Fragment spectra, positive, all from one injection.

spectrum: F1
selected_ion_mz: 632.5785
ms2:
  - [104.0107, 58]
  - [150.9395, 60]
  - [187.1449, 52]
  - [206.1453, 51]
  - [209.0809, 53]
  - [226.9514, 75]
  - [255.2365, 134]
  - [269.2434, 57]
  - [283.2614, 1000, "C18H35O2+"]
  - [284.2669, 137]
  - [285.2738, 66]
  - [297.2733, 51]
  - [309.2771, 103, "C20H37O2+"]
  - [310.2744, 56, "C19H36NO2+"]
  - [319.1848, 137]
  - [345.2426, 239]
  - [347.2184, 101]
  - [427.3391, 71]
Tentatively CCCCCCCCCCCCCCCC(=O)OCCOCCOCCOCCOCCCCCCCCCCCCC or a related isomer (C37H74O6, [M+NH4]+). Class: Fatty Acyls. This scan alone may not settle the call. RT = 12.6 min.
Ranked candidates for C37H74O6 [M+NH4]+: CCCCCCCCCCCCCCCC(=O)OCCOCCOCCOCCOCCCCCCCCCCCCC, p=0.32; other, p=0.68

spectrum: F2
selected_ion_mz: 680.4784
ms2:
  - [337.1035, 403]
  - [338.1061, 100]
  - [365.1361, 813]
  - [366.1385, 188]
  - [439.2045, 94]
  - [495.2654, 835, "C30H40O4P+"]
  - [496.2654, 265]
  - [505.3335, 92]
  - [551.3260, 1000, "C34H48O4P+"]
  - [552.3292, 310]
  - [553.3304, 62]
  - [563.3745, 71]
  - [607.3889, 950, "C38H56O4P+"]
  - [608.3912, 312]
  - [609.3983, 69]
  - [663.4518, 636, "C42H64O4P+"]
  - [664.4564, 298]
  - [665.4610, 93]
Likely Tris(2,4-di-tert-butylphenyl)phosphate, CC(C)(C)c1ccc(OP(=O)(Oc2ccc(C(C)(C)C)cc2C(C)(C)C)Oc2ccc(C(C)(C)C)cc2C(C)(C)C)c(C(C)(C)C)c1 (C42H63O4P, [M+NH4]+). Class: Organic phosphoric acids and derivatives. This scan alone may not settle the call. RT = 12.6 min.
Ranked candidates for C42H63O4P [M+NH4]+: Tris(2,4-di-tert-butylphenyl)phosphate, CC(C)(C)c1ccc(OP(=O)(Oc2ccc(C(C)(C)C)cc2C(C)(C)C)Oc2ccc(C(C)(C)C)cc2C(C)(C)C)c(C(C)(C)C)c1, p=0.75; other, p=0.25

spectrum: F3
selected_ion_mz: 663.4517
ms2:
  - [309.2754, 472]
  - [310.2848, 130]
  - [311.2917, 77]
  - [312.2917, 41]
  - [351.2240, 41]
  - [383.1291, 49]
  - [439.1990, 250]
  - [440.2059, 89]
  - [495.2642, 1000, "C30H40O4P+"]
  - [496.2706, 359, "C30H41O4P+•"]
  - [497.2754, 82]
  - [551.3291, 524, "C34H48O4P+"]
  - [552.3274, 303]
  - [553.3307, 56]
  - [563.3692, 38]
  - [607.3915, 276, "C38H56O4P+"]
  - [608.3906, 114]
  - [661.5518, 56]
Likely Tris(2,4-di-tert-butylphenyl)phosphate, CC(C)(C)c1ccc(OP(=O)(Oc2ccc(C(C)(C)C)cc2C(C)(C)C)Oc2ccc(C(C)(C)C)cc2C(C)(C)C)c(C(C)(C)C)c1 (C42H63O4P, [M+H]+). Class: Organic phosphoric acids and derivatives. RT = 12.6 min.
Ranked candidates for C42H63O4P [M+H]+: Tris(2,4-di-tert-butylphenyl)phosphate, CC(C)(C)c1ccc(OP(=O)(Oc2ccc(C(C)(C)C)cc2C(C)(C)C)Oc2ccc(C(C)(C)C)cc2C(C)(C)C)c(C(C)(C)C)c1, p=0.80; other, p=0.20

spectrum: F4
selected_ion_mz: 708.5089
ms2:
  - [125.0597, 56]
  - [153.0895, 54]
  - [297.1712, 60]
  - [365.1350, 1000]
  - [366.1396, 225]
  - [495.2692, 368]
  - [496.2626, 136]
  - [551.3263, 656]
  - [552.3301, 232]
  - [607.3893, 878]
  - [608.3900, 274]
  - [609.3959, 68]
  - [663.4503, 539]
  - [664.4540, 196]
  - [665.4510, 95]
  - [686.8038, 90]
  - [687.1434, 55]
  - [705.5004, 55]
Neutral losses: C2H7N to 663.4503. Fragments with one fitting formula: 125.0597 C7H9O2+. RT = 12.6 min

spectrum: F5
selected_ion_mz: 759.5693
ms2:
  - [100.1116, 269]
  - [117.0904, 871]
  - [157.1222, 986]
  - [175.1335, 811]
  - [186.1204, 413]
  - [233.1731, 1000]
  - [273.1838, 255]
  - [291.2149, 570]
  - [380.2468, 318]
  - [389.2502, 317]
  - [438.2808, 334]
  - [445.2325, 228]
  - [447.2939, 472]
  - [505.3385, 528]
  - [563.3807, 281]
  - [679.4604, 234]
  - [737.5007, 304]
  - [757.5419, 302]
Ion formula probably C42H81NO8P+. The selected precursor is its M+1 isotope peak. RT = 12.6 min

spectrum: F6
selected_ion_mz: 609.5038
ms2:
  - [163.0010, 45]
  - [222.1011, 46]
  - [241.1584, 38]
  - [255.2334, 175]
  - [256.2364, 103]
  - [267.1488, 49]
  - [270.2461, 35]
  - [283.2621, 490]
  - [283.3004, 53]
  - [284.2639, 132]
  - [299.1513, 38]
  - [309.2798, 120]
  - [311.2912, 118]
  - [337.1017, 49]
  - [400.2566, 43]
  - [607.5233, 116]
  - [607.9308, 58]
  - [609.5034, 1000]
Ion formula probably C37H69O6+. This scan alone may not settle the call. RT = 12.6 min

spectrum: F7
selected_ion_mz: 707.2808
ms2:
  - [158.9652, 44]
  - [226.9521, 62]
  - [337.1071, 44, "C20H17O5+"]
  - [365.1347, 1000, "C20H22NaO5+"]
  - [366.1360, 238]
  - [367.1383, 48]
  - [495.2622, 113, "C35H36NaO+"]
  - [496.2694, 50]
  - [551.3265, 103]
  - [552.3252, 52]
  - [607.3904, 153]
  - [608.3983, 56]
  - [663.4569, 56]
  - [686.8003, 73]
  - [687.1301, 58]
  - [687.4642, 54]
  - [687.8090, 33]
  - [705.5632, 76]
Ion formula probably C40H44NaO10+. RT = 12.7 min

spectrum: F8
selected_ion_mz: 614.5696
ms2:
  - [85.1070, 42]
  - [141.1693, 38]
  - [162.9930, 40]
  - [233.0321, 40]
  - [255.2259, 45]
  - [269.3051, 35]
  - [281.2507, 48]
  - [283.2613, 124, "C18H35O2+"]
  - [284.2604, 42]
  - [285.2617, 45]
  - [309.2780, 1000, "C20H37O2+"]
  - [310.2810, 333]
  - [310.3683, 37]
  - [311.2909, 214]
  - [312.2968, 64]
  - [337.1021, 38]
  - [611.5208, 55]
  - [612.5194, 60]
Ion formula probably C37H76NO5+. RT = 12.7 min

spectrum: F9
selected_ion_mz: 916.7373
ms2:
  - [107.0874, 83]
  - [115.0853, 101]
  - [121.1047, 71]
  - [186.1260, 77]
  - [211.1272, 82]
  - [273.1873, 90]
  - [309.2782, 1000, "C20H37O2+"]
  - [310.2805, 340]
  - [353.3125, 109]
  - [395.2202, 71, "C25H31O4+"]
  - [554.3864, 78]
  - [603.4919, 75]
  - [623.4893, 72]
  - [692.6581, 77]
  - [697.6191, 73]
  - [913.6773, 257]
  - [914.6834, 109]
  - [916.7448, 211, "C59H98NO6+ (precursor)"]
Ion formula probably C59H98NO6+. RT = 12.7 min

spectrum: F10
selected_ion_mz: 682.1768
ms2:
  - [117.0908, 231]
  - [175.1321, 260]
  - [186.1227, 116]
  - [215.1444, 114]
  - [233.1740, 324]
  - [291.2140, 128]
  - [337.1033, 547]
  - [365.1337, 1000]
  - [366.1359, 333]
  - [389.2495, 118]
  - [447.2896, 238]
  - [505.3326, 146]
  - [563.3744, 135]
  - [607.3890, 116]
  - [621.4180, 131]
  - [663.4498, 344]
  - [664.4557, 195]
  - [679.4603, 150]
Fragments with one fitting formula: 117.0908 C6H13O2+. RT = 12.7 min

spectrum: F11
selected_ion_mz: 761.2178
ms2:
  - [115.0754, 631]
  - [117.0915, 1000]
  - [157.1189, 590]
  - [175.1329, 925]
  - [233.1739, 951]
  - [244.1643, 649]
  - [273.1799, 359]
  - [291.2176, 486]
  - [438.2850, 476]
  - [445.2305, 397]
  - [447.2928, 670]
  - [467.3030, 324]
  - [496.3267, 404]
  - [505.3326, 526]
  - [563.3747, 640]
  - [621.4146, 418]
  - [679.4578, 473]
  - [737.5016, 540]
Fragments with one fitting formula: 117.0915 C6H13O2+, 115.0754 C6H11O2+. RT = 12.8 min

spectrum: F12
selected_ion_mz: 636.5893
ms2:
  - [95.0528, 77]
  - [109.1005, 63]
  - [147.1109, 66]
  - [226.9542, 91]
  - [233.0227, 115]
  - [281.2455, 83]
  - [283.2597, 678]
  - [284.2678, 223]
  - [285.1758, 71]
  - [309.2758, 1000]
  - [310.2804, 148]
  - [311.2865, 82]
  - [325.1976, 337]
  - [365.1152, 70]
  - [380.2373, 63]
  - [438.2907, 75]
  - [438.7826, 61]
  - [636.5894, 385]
Ion formula probably C40H78NO4+. This scan alone may not settle the call. RT = 12.8 min

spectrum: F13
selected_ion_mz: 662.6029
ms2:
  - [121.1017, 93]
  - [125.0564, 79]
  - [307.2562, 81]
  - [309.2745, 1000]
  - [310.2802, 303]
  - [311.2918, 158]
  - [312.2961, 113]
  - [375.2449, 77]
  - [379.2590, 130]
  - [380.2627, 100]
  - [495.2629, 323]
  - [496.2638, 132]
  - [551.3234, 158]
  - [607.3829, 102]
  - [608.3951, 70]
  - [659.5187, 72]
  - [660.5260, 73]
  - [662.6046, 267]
Ion formula probably C42H80NO4+. This scan alone may not settle the call. Some main peaks are unassigned, so the spectrum may be mixed. RT = 12.8 min

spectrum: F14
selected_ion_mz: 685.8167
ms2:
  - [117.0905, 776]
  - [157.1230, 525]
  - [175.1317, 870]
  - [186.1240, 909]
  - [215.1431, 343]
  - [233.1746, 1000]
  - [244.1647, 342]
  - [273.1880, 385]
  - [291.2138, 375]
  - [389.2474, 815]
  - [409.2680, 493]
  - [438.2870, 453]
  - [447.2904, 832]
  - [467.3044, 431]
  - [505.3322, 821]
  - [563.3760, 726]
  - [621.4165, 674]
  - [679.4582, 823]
No confident match or formula. RT = 12.8 min

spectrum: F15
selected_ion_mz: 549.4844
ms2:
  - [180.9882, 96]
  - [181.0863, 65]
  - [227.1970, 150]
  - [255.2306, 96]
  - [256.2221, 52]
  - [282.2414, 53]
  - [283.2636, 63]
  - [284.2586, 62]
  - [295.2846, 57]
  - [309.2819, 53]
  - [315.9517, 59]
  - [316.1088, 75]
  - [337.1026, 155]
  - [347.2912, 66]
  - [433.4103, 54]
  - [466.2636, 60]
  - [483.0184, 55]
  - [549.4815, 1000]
Ion formula probably C33H66NaO4+. Another ion of the same compound would help confirm this. RT = 12.8 min

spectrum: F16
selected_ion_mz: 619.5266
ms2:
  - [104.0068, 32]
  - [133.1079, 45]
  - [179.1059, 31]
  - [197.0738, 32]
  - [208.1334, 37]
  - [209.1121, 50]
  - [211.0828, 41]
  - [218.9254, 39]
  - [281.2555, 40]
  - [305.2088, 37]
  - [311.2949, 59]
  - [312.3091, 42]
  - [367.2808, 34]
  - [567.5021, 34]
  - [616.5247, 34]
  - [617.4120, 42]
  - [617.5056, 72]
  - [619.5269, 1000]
Ion formula probably C39H71O5+. This scan alone may not settle the call. RT = 12.9 min

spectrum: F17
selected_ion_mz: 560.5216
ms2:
  - [158.9645, 70]
  - [163.0723, 56]
  - [177.1162, 65]
  - [233.0753, 67]
  - [243.2086, 64]
  - [255.2317, 1000, "C16H31O2+"]
  - [256.2292, 84]
  - [283.2627, 160, "C18H35O2+"]
  - [337.0985, 91]
  - [358.2032, 54]
  - [413.1465, 48]
  - [451.2204, 51]
  - [558.4413, 92]
Ion formula probably C33H70NO5+. This scan alone may not settle the call. RT = 12.9 min

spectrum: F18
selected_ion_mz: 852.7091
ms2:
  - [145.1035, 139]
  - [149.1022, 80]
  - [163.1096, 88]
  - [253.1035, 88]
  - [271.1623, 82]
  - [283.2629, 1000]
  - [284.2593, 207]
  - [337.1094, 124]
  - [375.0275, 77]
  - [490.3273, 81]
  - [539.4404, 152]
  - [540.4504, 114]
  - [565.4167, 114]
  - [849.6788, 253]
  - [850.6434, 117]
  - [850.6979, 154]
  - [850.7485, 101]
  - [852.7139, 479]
Ion formula probably C54H94NO6+. This scan alone may not settle the call. RT = 13.0 min

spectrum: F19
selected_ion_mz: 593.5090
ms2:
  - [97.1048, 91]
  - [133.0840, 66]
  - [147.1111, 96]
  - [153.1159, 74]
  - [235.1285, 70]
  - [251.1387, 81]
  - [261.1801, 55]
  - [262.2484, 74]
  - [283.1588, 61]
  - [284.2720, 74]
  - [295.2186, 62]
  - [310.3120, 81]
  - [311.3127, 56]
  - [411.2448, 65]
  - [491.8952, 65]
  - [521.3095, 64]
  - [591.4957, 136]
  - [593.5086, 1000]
Ion formula probably C35H70NaO5+. Another ion of the same compound would help confirm this. RT = 13.0 min

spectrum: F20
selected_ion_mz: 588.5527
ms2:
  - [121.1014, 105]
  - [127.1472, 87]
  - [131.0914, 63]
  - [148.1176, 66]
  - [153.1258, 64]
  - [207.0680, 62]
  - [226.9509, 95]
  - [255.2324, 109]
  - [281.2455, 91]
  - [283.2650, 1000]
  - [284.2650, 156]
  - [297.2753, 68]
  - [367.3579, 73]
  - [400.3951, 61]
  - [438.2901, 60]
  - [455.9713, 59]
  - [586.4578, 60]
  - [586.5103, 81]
Ion formula probably C35H74NO5+. This scan alone may not settle the call. RT = 13.0 min

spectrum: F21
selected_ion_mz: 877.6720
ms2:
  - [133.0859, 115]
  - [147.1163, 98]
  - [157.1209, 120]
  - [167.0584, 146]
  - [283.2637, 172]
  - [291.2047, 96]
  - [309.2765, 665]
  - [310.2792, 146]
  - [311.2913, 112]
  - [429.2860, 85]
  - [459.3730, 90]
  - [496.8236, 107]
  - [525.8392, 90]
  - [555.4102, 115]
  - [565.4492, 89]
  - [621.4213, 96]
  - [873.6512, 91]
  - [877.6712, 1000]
Fragments with one fitting formula: 147.1163 C11H15+, 133.0859 C6H13O3+. Commonly read as 133.0859 (polyethylene glycol unit), though other structures fit. RT = 13.1 min

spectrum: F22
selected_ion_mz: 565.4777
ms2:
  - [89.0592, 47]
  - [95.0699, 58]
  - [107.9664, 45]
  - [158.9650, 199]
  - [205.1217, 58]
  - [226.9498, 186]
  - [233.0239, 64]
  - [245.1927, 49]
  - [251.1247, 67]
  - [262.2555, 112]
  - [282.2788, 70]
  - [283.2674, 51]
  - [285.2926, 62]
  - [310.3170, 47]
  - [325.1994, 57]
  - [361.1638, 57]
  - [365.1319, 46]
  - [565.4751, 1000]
Ion formula probably C33H66NaO5+. Another ion of the same compound would help confirm this. RT = 13.1 min

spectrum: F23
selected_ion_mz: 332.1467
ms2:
  - [105.0332, 755, "C7H5O+"]
  - [105.0606, 22]
  - [106.0372, 80]
  - [106.0690, 18]
  - [107.0406, 28]
  - [149.0584, 1000, "C9H9O2+"]
  - [150.0647, 127]
  - [159.1106, 17]
  - [165.1225, 25]
  - [184.0987, 21]
  - [240.2681, 22]
  - [281.1663, 16]
  - [330.1953, 15]
[M+NH4]+ of C18H18O5; best candidate, uncertain: Diethylene glycol dibenzoate, O=C(OCCOCCOC(=O)c1ccccc1)c1ccccc1. This scan alone may not settle the call. RT = 13.1 min.
Ranked candidates for C18H18O5 [M+NH4]+: Diethylene glycol dibenzoate, O=C(OCCOCCOC(=O)c1ccccc1)c1ccccc1, p=0.65; other, p=0.35

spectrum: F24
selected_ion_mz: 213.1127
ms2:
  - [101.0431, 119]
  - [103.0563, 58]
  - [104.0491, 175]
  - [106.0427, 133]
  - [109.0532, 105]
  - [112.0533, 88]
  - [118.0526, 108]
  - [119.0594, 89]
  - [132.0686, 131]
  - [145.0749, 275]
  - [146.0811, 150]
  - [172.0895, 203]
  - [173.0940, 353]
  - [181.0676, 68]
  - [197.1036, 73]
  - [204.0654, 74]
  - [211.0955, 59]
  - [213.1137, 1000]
Ion formula probably C12H13N4+. RT = 13.2 min

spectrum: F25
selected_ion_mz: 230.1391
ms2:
  - [80.0485, 102, "C5H6N+"]
  - [91.0414, 99]
  - [105.0432, 198]
  - [107.0590, 338]
  - [124.0874, 1000, "C6H10N3+"]
  - [131.0612, 128]
  - [133.0605, 96]
  - [148.0870, 347, "C8H10N3+"]
  - [149.0812, 465, "C7H9N4+"]
  - [150.0787, 159]
  - [172.0838, 104]
  - [173.0980, 105]
  - [173.1419, 98]
  - [174.0666, 121]
  - [189.1117, 207]
  - [190.1151, 98]
  - [213.1089, 136]
  - [230.1381, 339, "C12H16N5+ (precursor)"]
Ion formula probably C12H16N5+. RT = 13.2 min

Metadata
Species: Homo sapiens
Mass spectrometer: maXis
Study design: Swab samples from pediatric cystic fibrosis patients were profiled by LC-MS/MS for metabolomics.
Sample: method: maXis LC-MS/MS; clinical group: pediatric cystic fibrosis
Data set: Pediatric CF samples
MassIVE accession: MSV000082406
